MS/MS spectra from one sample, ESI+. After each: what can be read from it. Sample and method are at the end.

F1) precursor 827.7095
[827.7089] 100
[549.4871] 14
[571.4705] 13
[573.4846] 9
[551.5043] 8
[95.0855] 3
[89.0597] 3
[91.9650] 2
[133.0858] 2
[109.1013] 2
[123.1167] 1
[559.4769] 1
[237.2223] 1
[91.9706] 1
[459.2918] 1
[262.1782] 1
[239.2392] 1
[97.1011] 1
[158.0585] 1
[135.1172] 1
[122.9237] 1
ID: Tentative composition C51H96NaO6+. Observed at 812 s.
Peak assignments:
827.7089 = C51H96NaO6+ (precursor)
573.4846 = C35H66NaO4+
571.4705 = C35H64NaO4+
551.5043 = C35H67O4+
135.1172 = C10H15+
123.1167 = C9H15+
109.1013 = C8H13+
97.1011 = C7H13+
95.0855 = C7H11+

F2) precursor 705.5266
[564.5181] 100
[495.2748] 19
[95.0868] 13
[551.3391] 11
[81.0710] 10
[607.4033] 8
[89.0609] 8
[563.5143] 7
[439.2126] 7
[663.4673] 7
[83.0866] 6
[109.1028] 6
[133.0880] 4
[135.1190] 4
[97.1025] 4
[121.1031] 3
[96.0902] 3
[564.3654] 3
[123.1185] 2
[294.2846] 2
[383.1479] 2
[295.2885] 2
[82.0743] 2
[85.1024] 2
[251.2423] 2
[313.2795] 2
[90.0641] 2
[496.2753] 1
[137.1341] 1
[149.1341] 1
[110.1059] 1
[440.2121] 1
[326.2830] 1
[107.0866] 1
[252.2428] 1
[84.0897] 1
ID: Tentative composition C38H75NO8P+. What was isolated is the M+1 isotope of that ion. Observed at 793 s.

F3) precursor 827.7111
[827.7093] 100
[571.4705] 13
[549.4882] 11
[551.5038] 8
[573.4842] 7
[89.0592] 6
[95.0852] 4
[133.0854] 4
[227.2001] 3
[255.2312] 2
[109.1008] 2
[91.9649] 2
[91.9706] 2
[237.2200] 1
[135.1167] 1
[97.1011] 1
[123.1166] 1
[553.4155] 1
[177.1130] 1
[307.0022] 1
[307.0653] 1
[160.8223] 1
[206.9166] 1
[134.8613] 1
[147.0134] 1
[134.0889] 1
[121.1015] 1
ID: Tentative composition C51H96NaO6+. Observed at 768 s.
Peak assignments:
827.7093 = C51H96NaO6+ (precursor)
573.4842 = C35H66NaO4+
571.4705 = C35H64NaO4+
551.5038 = C35H67O4+
549.4882 = C35H65O4+
255.2312 = C16H31O2+
227.2001 = C14H27O2+
135.1167 = C10H15+
123.1166 = C9H15+
121.1015 = C9H13+
109.1008 = C8H13+
97.1011 = C7H13+
95.0852 = C7H11+

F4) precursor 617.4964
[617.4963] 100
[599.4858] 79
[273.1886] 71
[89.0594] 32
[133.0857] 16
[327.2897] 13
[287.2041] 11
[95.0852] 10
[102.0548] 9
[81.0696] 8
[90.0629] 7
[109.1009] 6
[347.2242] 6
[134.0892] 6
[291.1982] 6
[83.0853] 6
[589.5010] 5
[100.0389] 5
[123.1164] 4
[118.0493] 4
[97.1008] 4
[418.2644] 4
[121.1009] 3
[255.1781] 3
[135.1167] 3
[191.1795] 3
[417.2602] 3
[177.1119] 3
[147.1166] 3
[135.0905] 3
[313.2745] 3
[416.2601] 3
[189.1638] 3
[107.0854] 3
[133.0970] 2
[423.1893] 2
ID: Precursor loses H2O to 599.4858. By mass alone: 133.0857 C6H13O3+, 123.1164 C9H15+, 118.0493 C4H8NO3+, 109.1009 C8H13+, 102.0548 C4H8NO2+, 100.0389 C4H6NO2+, 97.1008 C7H13+, 95.0852 C7H11+, 89.0594 C4H9O2+, 83.0853 C6H11+, 81.0696 C6H9+. Observed at 773 s.

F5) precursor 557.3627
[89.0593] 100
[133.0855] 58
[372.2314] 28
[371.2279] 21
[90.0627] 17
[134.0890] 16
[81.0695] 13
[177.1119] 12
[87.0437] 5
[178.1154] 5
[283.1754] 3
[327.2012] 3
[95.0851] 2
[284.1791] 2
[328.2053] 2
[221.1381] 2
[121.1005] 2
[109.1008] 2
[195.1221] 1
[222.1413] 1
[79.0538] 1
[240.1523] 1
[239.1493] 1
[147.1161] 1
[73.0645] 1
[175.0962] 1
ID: By mass alone: 89.0593 C4H9O2+, 81.0695 C6H9+. Observed at 796 s.

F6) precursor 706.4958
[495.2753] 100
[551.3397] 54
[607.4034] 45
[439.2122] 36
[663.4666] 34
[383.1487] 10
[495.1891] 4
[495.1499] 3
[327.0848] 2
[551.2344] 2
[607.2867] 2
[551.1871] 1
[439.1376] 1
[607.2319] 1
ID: Ranked ion formulas (unconfirmed): C46H64N3O3+ (score 0.13, explains 72%). Observed at 788 s.

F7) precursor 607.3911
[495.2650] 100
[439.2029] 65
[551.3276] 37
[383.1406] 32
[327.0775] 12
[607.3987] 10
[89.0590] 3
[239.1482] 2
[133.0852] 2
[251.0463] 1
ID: Ion C38H56O4P+, likely [M+H]+ of C38H55O4P; structure open. Estimated probability 0.87. Observed at 791 s.
Peak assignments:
551.3276 = C34H48O4P+
495.2650 = C30H40O4P+
439.2029 = C26H32O4P+
383.1406 = C22H24O4P+
327.0775 = C18H16O4P+
Chance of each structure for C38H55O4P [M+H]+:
CC(C)(C)c1ccc(OP(=O)(Oc2ccc(C(C)(C)C)cc2C(C)(C)C)Oc2ccc(C(C)(C)C)cc2C(C)(C)C)cc1 (in silico), p=0.16
(2-tert-butylphenyl) bis(2,4-ditert-butylphenyl) phosphate, CC(C)(C)c1ccc(OP(=O)(Oc2ccccc2C(C)(C)C)Oc2ccc(C(C)(C)C)cc2C(C)(C)C)c(C(C)(C)C)c1, p=0.04
other, p=0.80

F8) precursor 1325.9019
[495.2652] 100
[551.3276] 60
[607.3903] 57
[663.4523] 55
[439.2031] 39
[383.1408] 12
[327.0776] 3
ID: Tentative composition C84H127O8P2+. Another ion of the same compound would help confirm this. Much of the strong signal is not assigned to this ion. Observed at 790 s.

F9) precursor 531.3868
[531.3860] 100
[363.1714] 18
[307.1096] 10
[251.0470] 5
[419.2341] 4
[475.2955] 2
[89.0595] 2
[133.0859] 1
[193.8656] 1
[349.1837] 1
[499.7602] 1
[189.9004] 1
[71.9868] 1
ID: The ion is C27H56NaO8+. Another ion of the same compound would help confirm this. Observed at 779 s.

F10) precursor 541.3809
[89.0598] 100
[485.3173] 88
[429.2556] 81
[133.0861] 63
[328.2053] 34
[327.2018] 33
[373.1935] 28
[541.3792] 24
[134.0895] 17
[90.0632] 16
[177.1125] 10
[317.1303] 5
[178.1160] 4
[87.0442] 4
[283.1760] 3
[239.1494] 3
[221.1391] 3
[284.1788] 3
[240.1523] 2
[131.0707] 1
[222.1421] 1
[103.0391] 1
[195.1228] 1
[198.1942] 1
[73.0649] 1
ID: Precursor loses C4H8 to 485.3173. By mass alone: 133.0861 C6H13O3+, 89.0598 C4H9O2+. Observed at 776 s.

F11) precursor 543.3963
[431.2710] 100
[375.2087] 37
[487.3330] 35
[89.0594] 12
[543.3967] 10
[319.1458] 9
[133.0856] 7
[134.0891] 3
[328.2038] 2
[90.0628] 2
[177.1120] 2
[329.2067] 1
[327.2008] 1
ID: Tentative composition C34H56O3P+. Estimated probability 0.63. Observed at 825 s.
Peak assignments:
543.3967 = C34H56O3P+ (precursor)
487.3330 = C30H48O3P+
431.2710 = C26H40O3P+
375.2087 = C22H32O3P+
319.1458 = C18H24O3P+

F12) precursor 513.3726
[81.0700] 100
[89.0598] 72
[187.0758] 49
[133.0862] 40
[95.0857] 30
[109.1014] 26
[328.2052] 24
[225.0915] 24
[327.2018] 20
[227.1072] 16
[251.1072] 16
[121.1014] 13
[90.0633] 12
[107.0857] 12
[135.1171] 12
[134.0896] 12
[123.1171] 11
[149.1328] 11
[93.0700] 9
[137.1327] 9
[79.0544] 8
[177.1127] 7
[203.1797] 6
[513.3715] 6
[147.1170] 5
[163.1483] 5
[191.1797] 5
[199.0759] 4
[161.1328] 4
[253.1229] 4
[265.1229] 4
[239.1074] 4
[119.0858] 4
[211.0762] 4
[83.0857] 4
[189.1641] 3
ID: [M+H]+ of C36H48O2, probably CC(C)=CCCC(C)=CCCC(C)=CCCC(C)=CCCC(C)=CCC1=C(C)C(=O)c2ccccc2C1=O. Estimated probability 0.72. Observed at 788 s.
Peak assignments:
513.3715 = C36H49O2+ (precursor)
251.1072 = C17H15O2+
227.1072 = C15H15O2+ (piece *C(C)=CCC1=C(C)C(=O)c2ccccc2C1=O)
225.0915 = C15H13O2+ (piece *C(C)=CCC1=C(C)C(=O)c2ccccc2C1=O)
203.1797 = C15H23+
199.0759 = C13H11O2+
191.1797 = C14H23+ (piece *C=C(C)CCC=C(C)CCC=C(C)C)
187.0758 = C12H11O2+ (piece *CC1=C(C)C(=O)c2ccccc2C1=O)
163.1483 = C12H19+
161.1328 = C12H17+
149.1328 = C11H17+
147.1170 = C11H15+
137.1327 = C10H17+ (piece *CC=C(C)CCC=C(C)C)
135.1171 = C10H15+
123.1171 = C9H15+ (piece *C=C(C)CCC=C(C)C)
121.1014 = C9H13+
109.1014 = C8H13+
107.0857 = C8H11+
95.0857 = C7H11+
93.0700 = C7H9+
81.0700 = C6H9+
79.0544 = C6H7+
Chance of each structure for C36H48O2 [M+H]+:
CC(C)=CCCC(C)=CCCC(C)=CCCC(C)=CCCC(C)=CCC1=C(C)C(=O)c2ccccc2C1=O, p=0.72
other, p=0.28

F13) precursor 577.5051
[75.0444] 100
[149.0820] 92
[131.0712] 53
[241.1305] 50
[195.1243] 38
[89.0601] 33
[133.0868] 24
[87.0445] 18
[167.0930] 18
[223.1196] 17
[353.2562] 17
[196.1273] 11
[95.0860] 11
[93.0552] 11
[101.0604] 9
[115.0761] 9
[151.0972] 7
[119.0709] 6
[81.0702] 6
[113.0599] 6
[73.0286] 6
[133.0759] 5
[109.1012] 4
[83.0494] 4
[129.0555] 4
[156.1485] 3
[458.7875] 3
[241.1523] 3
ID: By mass alone: 149.0820 C7H9N4+, 119.0709 C5H11O3+, 113.0599 C6H9O2+, 95.0860 C7H11+, 93.0552 C3H9O3+, 89.0601 C4H9O2+, 87.0445 C4H7O2+, 81.0702 C6H9+, 75.0444 C3H7O2+, 73.0286 C3H5O2+. Observed at 825 s.

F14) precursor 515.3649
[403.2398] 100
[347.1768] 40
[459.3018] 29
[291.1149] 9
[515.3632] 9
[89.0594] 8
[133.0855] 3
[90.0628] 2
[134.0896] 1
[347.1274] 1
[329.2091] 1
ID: Tentatively Irgafos 38, CCOP(Oc1c(C)cc(C(C)(C)C)cc1C(C)(C)C)Oc1c(C)cc(C(C)(C)C)cc1C(C)(C)C or a related isomer (C32H51O3P, [M+H]+). Estimated probability 0.52. Observed at 772 s.
Peak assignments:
515.3632 = C32H52O3P+ (precursor)
459.3018 = C28H44O3P+
403.2398 = C24H36O3P+
347.1768 = C20H28O3P+
291.1149 = C16H20O3P+
Chance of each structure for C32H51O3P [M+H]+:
Irgafos 38, CCOP(Oc1c(C)cc(C(C)(C)C)cc1C(C)(C)C)Oc1c(C)cc(C(C)(C)C)cc1C(C)(C)C, p=0.21
CCCCOP(Oc1ccc(C(C)(C)C)cc1C(C)(C)C)Oc1ccc(C(C)(C)C)cc1C(C)(C)C (in silico), p=0.07
tert-butyl bis(2,4-ditert-butylphenyl) phosphite, CC(C)(C)OP(Oc1ccc(C(C)(C)C)cc1C(C)(C)C)Oc1ccc(C(C)(C)C)cc1C(C)(C)C, p=0.07
other, p=0.65

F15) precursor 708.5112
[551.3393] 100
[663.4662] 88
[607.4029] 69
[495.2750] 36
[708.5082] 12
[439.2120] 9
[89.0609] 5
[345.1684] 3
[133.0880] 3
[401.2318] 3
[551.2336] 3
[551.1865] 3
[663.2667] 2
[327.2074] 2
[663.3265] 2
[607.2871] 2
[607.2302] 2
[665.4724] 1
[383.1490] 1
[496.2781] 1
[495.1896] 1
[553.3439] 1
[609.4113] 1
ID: Ranked ion formulas (unconfirmed): C46H66N3O3+ (score 0.09, explains 62%). Observed at 823 s.

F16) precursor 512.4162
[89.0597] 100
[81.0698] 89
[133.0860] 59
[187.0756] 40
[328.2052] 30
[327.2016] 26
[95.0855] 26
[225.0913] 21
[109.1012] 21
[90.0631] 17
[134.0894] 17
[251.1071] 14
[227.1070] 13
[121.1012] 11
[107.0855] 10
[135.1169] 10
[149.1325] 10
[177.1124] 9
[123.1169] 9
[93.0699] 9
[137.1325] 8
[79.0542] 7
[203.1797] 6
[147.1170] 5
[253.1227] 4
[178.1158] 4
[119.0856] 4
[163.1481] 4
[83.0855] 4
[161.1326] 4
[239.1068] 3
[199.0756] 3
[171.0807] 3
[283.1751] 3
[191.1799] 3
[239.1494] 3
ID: Ion C26H58NO8+, likely [M+NH4]+ of C26H54O8; structure open. This scan alone may not settle the call. Estimated probability 0.89. Observed at 786 s.
Peak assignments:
327.2016 = C14H31O8+
203.1797 = C15H23+
177.1124 = C8H17O4+
149.1325 = C11H17+
147.1170 = C11H15+
137.1325 = C10H17+
135.1169 = C10H15+
133.0860 = C6H13O3+
123.1169 = C9H15+
121.1012 = C9H13+
109.1012 = C8H13+
107.0855 = C8H11+
95.0855 = C7H11+
93.0699 = C7H9+
89.0597 = C4H9O2+
81.0698 = C6H9+
79.0542 = C6H7+
Chance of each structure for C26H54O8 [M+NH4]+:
Dodecylheptaglycol, CCCCCCCCCCCCOCCOCCOCCOCCOCCOCCOCCO, p=0.29
CCCCCCCCCCC(C)OCCOCCOCCOCCOCCOCCOCCO (in silico), p=0.05
other, p=0.66

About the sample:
Sample origin: Streptomyces coelicolor
MS platform: Orbitrap ID-X
Study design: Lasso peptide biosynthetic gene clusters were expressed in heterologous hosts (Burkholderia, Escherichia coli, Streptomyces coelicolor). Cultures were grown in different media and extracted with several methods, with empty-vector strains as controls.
Method: Orbitrap ID-X LC-MS/MS
Extract: butanol
Data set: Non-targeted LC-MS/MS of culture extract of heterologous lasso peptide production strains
